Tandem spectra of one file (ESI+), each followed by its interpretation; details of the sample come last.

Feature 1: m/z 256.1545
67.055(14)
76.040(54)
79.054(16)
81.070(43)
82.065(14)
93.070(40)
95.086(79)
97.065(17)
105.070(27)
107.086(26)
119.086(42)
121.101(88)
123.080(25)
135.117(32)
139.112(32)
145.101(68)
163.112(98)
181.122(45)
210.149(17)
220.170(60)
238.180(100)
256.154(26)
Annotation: The ion is C13H22NO4+. Confidence 1.00. Eluted at 2.7 min.
Peaks:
m/z 256.154 precursor
m/z 210.149 C12H20NO2+ (CH2O2 lost)
m/z 181.122 C11H17O2+ (C2H5NO2 lost)
m/z 163.112 C11H15O+ (C2H7NO3 lost)
m/z 145.101 C11H13+
m/z 139.112 C9H15O+
m/z 135.117 C10H15+
m/z 123.080 C8H11O+
m/z 121.101 C9H13+
m/z 119.086 C9H11+
m/z 107.086 C8H11+
m/z 105.070 C8H9+
m/z 97.065 C6H9O+
m/z 95.086 C7H11+
m/z 93.070 C7H9+
m/z 82.065 C5H8N+
m/z 81.070 C6H9+
m/z 79.054 C6H7+
m/z 76.040 C2H6NO2+
m/z 67.055 C5H7+

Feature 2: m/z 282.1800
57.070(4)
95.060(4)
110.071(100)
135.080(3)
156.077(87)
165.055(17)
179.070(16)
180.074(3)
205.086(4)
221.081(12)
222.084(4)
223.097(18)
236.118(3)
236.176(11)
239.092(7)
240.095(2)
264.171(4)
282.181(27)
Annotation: Likely 3-(1H-imidazol-5-yl)-2-(octanoylamino)propanoic acid, CCCCCCCC(=O)NC(Cc1cnc[nH]1)C(=O)O or a close isomer (C14H23N3O3, [M+H]+). Class: Carboxylic acids and derivatives. Confidence 0.86. Eluted at 2.7 min.
Chance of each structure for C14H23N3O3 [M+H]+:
3-(1H-imidazol-5-yl)-2-(octanoylamino)propanoic acid, CCCCCCCC(=O)NC(Cc1cnc[nH]1)C(=O)O, p=0.17
none of these, p=0.83
Peaks:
m/z 282.181 precursor
m/z 264.171 C14H22N3O2+ (H2O lost)
m/z 236.176 C13H22N3O+ (CH2O2 lost)
m/z 179.070 C10H11O3+
m/z 165.055 C9H9O3+
m/z 156.077 C6H10N3O2+
m/z 110.071 C5H8N3+

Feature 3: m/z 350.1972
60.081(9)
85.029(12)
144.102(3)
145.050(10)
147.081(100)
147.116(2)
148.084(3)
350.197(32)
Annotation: Candidate ion formulas, none certain: C19H28NO5+ (score 0.67, explains 95%). Assuming C19H28NO5+: peaks explained: 147.081 C10H11O+, 145.050 C6H9O4+, 85.029 C4H5O2+, 60.081 C3H10N+. Eluted at 2.8 min.

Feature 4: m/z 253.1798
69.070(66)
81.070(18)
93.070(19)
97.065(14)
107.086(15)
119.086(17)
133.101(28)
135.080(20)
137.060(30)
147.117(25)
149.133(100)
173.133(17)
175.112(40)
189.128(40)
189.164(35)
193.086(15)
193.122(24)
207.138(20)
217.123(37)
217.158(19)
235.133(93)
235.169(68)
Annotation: Ion C15H25O3+, likely [M+H]+ of C15H24O3; structure open. Confidence 0.80. Eluted at 2.8 min.
Peaks:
m/z 235.169 C15H23O2+ (H2O lost)
m/z 217.158 C15H21O+ (2 H2O lost)
m/z 207.138 C13H19O2+ (C2H6O lost)
m/z 193.122 C12H17O2+ (C3H8O lost)
m/z 189.164 C14H21+ (CH2O2 + H2O lost)
m/z 189.128 C13H17O+ (C2H8O2 lost)
m/z 175.112 C12H15O+ (C3H10O2 lost)
m/z 173.133 C13H17+ (C2H8O3 lost)
m/z 149.133 C11H17+
m/z 147.117 C11H15+
m/z 137.060 C8H9O2+
m/z 135.080 C9H11O+
m/z 133.101 C10H13+
m/z 119.086 C9H11+
m/z 107.086 C8H11+
m/z 97.065 C6H9O+
m/z 93.070 C7H9+
m/z 81.070 C6H9+
m/z 69.070 C5H9+

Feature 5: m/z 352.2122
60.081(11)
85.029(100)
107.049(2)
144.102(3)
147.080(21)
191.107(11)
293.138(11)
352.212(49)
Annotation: Ion C19H30NO5+, likely [M+H]+ of C19H29NO5; structure open. Class: Fatty Acyls. Confidence 0.84. Eluted at 2.8 min.
Peaks:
m/z 352.212 precursor
m/z 293.138 C16H21O5+ (C3H9N lost)
m/z 191.107 C12H15O2+
m/z 147.080 C10H11O+
m/z 85.029 C4H5O2+
m/z 60.081 C3H10N+

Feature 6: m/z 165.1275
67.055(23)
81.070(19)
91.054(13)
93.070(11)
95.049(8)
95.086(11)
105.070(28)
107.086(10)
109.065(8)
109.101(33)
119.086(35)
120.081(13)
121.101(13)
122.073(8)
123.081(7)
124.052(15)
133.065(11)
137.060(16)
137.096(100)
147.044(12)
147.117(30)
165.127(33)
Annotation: Precursor loses H2O to 147.117, C2H4 to 137.096, C2H6O to 119.086. Candidate ion formulas, none certain: C11H17O+ (score 0.95, explains 79%). Assuming C11H17O+: peaks explained: 147.117 C11H15+, 137.096 C9H13O+, 123.081 C8H11O+, 121.101 C9H13+, 119.086 C9H11+, 109.101 C8H13+, 109.065 C7H9O+, 107.086 C8H11+, 105.070 C8H9+, 95.086 C7H11+, 95.049 C6H7O+, 93.070 C7H9+, 91.054 C7H7+, 81.070 C6H9+, 67.055 C5H7+. Eluted at 2.9 min.

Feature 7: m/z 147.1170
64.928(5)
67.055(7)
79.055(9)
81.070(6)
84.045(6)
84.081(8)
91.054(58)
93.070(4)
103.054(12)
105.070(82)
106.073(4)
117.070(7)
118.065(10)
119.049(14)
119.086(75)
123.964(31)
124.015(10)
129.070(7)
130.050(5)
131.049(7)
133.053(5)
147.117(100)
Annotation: Precursor loses C2H4 to 119.086, C3H6 to 105.070, C4H8 to 91.054, C5H8 to 79.055. Small ions: 119.086 C9H11+, 117.070 C9H9+, 105.070 C8H9+, 103.054 C8H7+, 93.070 C7H9+, 91.054 C7H7+, 81.070 C6H9+, 79.055 C6H7+, 67.055 C5H7+. Eluted at 2.9 min.

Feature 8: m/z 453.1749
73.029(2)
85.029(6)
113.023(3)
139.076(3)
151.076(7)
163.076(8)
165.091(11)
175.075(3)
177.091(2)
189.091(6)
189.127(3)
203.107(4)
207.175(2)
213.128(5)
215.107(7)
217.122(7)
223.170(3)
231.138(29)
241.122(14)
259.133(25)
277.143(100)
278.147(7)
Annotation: Ion C22H29O10+, likely [M+H]+ of C22H28O10; structure open. Confidence 0.87. Eluted at 2.9 min.
Peaks:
m/z 277.143 C16H21O4+
m/z 259.133 C16H19O3+
m/z 241.122 C16H17O2+
m/z 231.138 C15H19O2+
m/z 217.122 C14H17O2+
m/z 215.107 C14H15O2+
m/z 213.128 C15H17O+
m/z 203.107 C13H15O2+
m/z 189.091 C12H13O2+
m/z 165.091 C10H13O2+
m/z 163.076 C10H11O2+
m/z 151.076 C9H11O2+
m/z 85.029 C4H5O2+

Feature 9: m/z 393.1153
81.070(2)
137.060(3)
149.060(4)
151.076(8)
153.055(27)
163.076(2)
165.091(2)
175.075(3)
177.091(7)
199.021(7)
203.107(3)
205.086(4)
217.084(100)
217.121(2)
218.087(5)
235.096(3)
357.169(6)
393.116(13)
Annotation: Ion C17H22NaO9+, likely [M+Na]+ of C17H22O9; structure open. Confidence 0.90. Eluted at 2.9 min.
Peaks:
m/z 393.116 precursor
m/z 217.084 C11H14NaO3+
m/z 199.021 C6H8NaO6+
m/z 177.091 C11H13O2+
m/z 153.055 C8H9O3+
m/z 151.076 C9H11O2+

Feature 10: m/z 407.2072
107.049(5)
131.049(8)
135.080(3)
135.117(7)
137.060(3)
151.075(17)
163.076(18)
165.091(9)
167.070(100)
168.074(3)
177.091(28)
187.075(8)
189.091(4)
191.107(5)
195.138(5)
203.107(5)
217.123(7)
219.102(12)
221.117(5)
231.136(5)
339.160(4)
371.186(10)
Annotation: Precursor loses 2 H2O to 371.186. Candidate ion formulas, none certain: C22H31O7+ (score 0.61, explains 94%); C23H27N4O3+ (score 0.38, explains 97%). Top candidate: [M+H]+ of C22H30O7. Assuming C22H31O7+: peaks explained: 371.186 C22H27O5+, 339.160 C21H23O4+, 221.117 C13H17O3+, 219.102 C13H15O3+, 217.123 C14H17O2+, 203.107 C13H15O2+, 195.138 C12H19O2+, 191.107 C12H15O2+, 187.075 C12H11O2+, 177.091 C11H13O2+, 167.070 C9H11O3+, 165.091 C10H13O2+, 163.076 C10H11O2+, 151.075 C9H11O2+, 135.117 C10H15+, 131.049 C9H7O+, 107.049 C7H7O+. Eluted at 2.9 min.

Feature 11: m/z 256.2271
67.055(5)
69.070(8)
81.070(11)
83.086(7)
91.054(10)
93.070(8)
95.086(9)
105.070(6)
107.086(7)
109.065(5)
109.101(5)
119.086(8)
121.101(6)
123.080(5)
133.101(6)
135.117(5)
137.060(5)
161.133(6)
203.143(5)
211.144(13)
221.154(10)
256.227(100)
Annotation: Tentative composition C15H30NO2+. Confidence 0.68. Eluted at 3.0 min.
Peaks:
m/z 256.227 precursor
m/z 161.133 C12H17+ (C3H13NO2 lost)
m/z 135.117 C10H15+
m/z 133.101 C10H13+
m/z 123.080 C8H11O+
m/z 121.101 C9H13+
m/z 119.086 C9H11+
m/z 109.101 C8H13+
m/z 109.065 C7H9O+
m/z 107.086 C8H11+
m/z 105.070 C8H9+
m/z 95.086 C7H11+
m/z 93.070 C7H9+
m/z 91.054 C7H7+
m/z 83.086 C6H11+
m/z 81.070 C6H9+
m/z 69.070 C5H9+
m/z 67.055 C5H7+

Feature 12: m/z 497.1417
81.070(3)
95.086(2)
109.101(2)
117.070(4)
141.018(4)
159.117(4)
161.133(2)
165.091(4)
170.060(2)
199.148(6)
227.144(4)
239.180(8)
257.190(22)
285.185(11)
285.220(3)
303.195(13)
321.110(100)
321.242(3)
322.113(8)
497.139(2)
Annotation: Ion C24H26NaO10+, likely [M+Na]+ of C24H26O10; structure open. Confidence 0.81. Eluted at 3.0 min.
Peaks:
m/z 497.139 precursor
m/z 321.110 C18H18NaO4+
m/z 239.180 C18H23+
m/z 227.144 C16H19O+
m/z 199.148 C15H19+

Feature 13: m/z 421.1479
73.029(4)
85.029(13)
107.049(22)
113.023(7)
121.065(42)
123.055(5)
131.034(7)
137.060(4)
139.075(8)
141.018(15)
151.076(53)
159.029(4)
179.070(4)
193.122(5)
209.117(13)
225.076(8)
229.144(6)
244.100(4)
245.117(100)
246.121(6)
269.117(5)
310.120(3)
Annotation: Ion C21H25O9+, likely [M+H]+ of C21H24O9; structure open. Confidence 0.73. Eluted at 3.1 min.
Peaks:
m/z 269.117 C17H17O3+
m/z 245.117 C15H17O3+
m/z 225.076 C11H13O5+
m/z 209.117 C12H17O3+
m/z 193.122 C12H17O2+
m/z 179.070 C10H11O3+
m/z 159.029 C6H7O5+
m/z 151.076 C9H11O2+
m/z 141.018 C6H5O4+
m/z 139.075 C8H11O2+
m/z 137.060 C8H9O2+
m/z 131.034 C5H7O4+
m/z 121.065 C8H9O+
m/z 113.023 C5H5O3+
m/z 107.049 C7H7O+
m/z 85.029 C4H5O2+

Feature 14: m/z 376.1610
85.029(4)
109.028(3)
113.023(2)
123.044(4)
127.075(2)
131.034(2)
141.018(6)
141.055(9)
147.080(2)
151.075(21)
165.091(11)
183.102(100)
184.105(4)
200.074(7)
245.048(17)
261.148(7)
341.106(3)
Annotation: Ion C16H26NO9+, likely [M+NH4]+ of C16H22O9; structure open. Confidence 0.81. Eluted at 3.1 min.
Peaks:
m/z 183.102 C10H15O3+
m/z 165.091 C10H13O2+
m/z 151.075 C9H11O2+
m/z 141.055 C7H9O3+
m/z 141.018 C6H5O4+
m/z 123.044 C7H7O2+
m/z 85.029 C4H5O2+

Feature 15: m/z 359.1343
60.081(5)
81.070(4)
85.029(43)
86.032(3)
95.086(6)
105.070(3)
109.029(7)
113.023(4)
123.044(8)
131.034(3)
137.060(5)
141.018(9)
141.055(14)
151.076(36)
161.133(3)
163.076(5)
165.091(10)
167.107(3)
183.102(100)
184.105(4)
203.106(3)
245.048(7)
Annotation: Ion C16H23O9+, likely [M+H]+ of C16H22O9; structure open. Class: Organooxygen compounds. Confidence 0.81. Eluted at 3.1 min.
Peaks:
m/z 183.102 C10H15O3+
m/z 165.091 C10H13O2+
m/z 163.076 C10H11O2+
m/z 151.076 C9H11O2+
m/z 141.055 C7H9O3+
m/z 141.018 C6H5O4+
m/z 137.060 C8H9O2+
m/z 123.044 C7H7O2+
m/z 109.029 C6H5O2+
m/z 95.086 C7H11+
m/z 85.029 C4H5O2+
m/z 81.070 C6H9+

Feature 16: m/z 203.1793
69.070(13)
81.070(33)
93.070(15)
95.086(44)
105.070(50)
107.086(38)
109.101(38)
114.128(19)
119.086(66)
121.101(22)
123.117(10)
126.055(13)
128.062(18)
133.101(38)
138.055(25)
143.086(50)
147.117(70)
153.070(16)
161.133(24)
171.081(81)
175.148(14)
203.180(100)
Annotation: The ion is C15H23+. Confidence 1.00. Eluted at 3.2 min.
Peaks:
m/z 203.180 precursor
m/z 175.148 C13H19+ (C2H4 lost)
m/z 161.133 C12H17+ (C3H6 lost)
m/z 147.117 C11H15+ (C4H8 lost)
m/z 133.101 C10H13+ (C5H10 lost)
m/z 123.117 C9H15+ (C6H8 lost)
m/z 121.101 C9H13+ (C6H10 lost)
m/z 119.086 C9H11+ (C6H12 lost)
m/z 109.101 C8H13+ (C7H10 lost)
m/z 107.086 C8H11+ (C7H12 lost)
m/z 105.070 C8H9+ (C7H14 lost)
m/z 95.086 C7H11+
m/z 93.070 C7H9+
m/z 81.070 C6H9+
m/z 69.070 C5H9+

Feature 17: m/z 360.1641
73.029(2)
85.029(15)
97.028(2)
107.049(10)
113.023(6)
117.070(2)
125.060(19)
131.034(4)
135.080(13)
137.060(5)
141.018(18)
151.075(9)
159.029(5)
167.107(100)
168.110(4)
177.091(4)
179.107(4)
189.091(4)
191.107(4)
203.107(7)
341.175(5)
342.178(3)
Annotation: Tentative composition C16H26NO8+. Confidence 0.72. Eluted at 3.2 min.
Peaks:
m/z 203.107 C13H15O2+
m/z 189.091 C12H13O2+
m/z 177.091 C11H13O2+
m/z 167.107 C10H15O2+
m/z 159.029 C6H7O5+
m/z 151.075 C9H11O2+
m/z 141.018 C6H5O4+
m/z 137.060 C8H9O2+
m/z 135.080 C9H11O+
m/z 131.034 C5H7O4+
m/z 125.060 C7H9O2+
m/z 113.023 C5H5O3+
m/z 107.049 C7H7O+
m/z 85.029 C4H5O2+

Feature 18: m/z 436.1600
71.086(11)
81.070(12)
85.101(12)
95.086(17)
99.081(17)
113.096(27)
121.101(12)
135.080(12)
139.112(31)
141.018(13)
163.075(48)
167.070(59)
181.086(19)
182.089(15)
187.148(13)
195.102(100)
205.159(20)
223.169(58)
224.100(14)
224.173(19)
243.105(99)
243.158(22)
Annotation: Tentative composition C21H26NO9+. Confidence 0.69. Eluted at 3.2 min.
Peaks:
m/z 243.105 C18H13N+•
m/z 205.159 C14H21O+
m/z 195.102 C11H15O3+
m/z 187.148 C14H19+
m/z 181.086 C10H13O3+
m/z 167.070 C9H11O3+
m/z 163.075 C10H11O2+
m/z 141.018 C6H5O4+
m/z 139.112 C9H15O+
m/z 135.080 C9H11O+
m/z 121.101 C9H13+
m/z 113.096 C7H13O+
m/z 99.081 C6H11O+
m/z 95.086 C7H11+
m/z 85.101 C6H13+
m/z 81.070 C6H9+
m/z 71.086 C5H11+

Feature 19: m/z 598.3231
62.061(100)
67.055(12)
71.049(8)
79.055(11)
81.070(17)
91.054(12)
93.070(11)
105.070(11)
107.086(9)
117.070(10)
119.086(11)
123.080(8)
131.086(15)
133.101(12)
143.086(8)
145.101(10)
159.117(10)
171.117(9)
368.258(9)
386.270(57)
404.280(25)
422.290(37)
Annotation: Precursor loses C6H8O6 to 422.290. Candidate ion formulas, none certain: C30H48NO11+ (score 0.51, explains 100%). Assuming C30H48NO11+: main product ions: 422.290 C24H40NO5+, 404.280 C24H38NO4+, 386.270 C24H36NO3+, 368.258 C24H34NO2+, 171.117 C13H15+, 159.117 C12H15+, 145.101 C11H13+, 143.086 C11H11+, 133.101 C10H13+, 131.086 C10H11+, 123.080 C8H11O+, 119.086 C9H11+, 117.070 C9H9+, 107.086 C8H11+, 105.070 C8H9+, 93.070 C7H9+, 91.054 C7H7+, 81.070 C6H9+, 79.055 C6H7+, 71.049 C4H7O+, 67.055 C5H7+. Eluted at 3.3 min.

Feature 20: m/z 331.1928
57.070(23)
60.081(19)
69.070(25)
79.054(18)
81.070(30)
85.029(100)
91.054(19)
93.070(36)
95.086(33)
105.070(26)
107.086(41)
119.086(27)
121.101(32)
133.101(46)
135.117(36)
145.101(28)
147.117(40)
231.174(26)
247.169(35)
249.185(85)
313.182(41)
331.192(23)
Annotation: Precursor loses H2O to 313.182. Small ions: 147.117 C11H15+, 145.101 C11H13+, 135.117 C10H15+, 133.101 C10H13+, 121.101 C9H13+, 119.086 C9H11+, 107.086 C8H11+, 105.070 C8H9+, 95.086 C7H11+, 93.070 C7H9+, 91.054 C7H7+, 85.029 C4H5O2+, 81.070 C6H9+, 79.054 C6H7+, 69.070 C5H9+, 60.081 C3H10N+, 57.070 C4H9+. Eluted at 3.4 min.

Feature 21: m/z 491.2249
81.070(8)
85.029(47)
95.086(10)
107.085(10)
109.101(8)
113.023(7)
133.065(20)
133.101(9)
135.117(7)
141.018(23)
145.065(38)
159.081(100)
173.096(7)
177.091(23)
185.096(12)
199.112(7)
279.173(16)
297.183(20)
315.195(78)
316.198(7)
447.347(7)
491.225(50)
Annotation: Small ions: 135.117 C10H15+, 133.101 C10H13+, 113.023 C5H5O3+, 109.101 C8H13+, 107.085 C8H11+, 95.086 C7H11+, 85.029 C4H5O2+, 81.070 C6H9+. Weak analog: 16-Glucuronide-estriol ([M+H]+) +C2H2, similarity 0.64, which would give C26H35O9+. Eluted at 3.4 min.

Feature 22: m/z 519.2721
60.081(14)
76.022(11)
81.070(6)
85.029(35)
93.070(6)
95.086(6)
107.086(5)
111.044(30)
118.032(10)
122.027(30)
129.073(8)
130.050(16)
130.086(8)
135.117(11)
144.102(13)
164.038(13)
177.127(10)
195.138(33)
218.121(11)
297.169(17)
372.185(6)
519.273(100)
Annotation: Small ions: 135.117 C10H15+, 130.050 C5H8NO3+, 107.086 C8H11+, 95.086 C7H11+, 93.070 C7H9+, 85.029 C4H5O2+, 81.070 C6H9+, 60.081 C3H10N+. Eluted at 3.4 min.

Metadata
Organism or sample type: Homo sapiens
Instrument: Q Exactive
Preparation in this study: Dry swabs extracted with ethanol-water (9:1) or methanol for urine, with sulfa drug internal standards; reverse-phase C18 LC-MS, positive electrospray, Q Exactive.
Clinical group: healthy
Method: C18 positive ESI, Q Exactive
Extract: methanol
Material: urine
Dataset: Amerindians UrbanizationGradient
Repository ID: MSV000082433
